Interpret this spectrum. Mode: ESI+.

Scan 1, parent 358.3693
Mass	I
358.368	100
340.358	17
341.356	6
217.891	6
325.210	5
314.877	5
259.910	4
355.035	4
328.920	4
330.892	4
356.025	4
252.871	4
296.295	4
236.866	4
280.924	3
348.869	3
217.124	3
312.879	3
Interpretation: Ion formula probably C22H48NO2+. RT 6.2 min.

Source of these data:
Source: Homo sapiens
MS platform: maXis
Preparation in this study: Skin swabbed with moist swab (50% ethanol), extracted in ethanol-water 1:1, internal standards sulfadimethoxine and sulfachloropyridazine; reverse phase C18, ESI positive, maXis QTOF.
Material: facial skin swab
Method: C18 reverse phase, ESI positive, maXis
Clinical group: healthy
Extract: ethanol-water 1:1
Title: Shiseido skin samples
MassIVE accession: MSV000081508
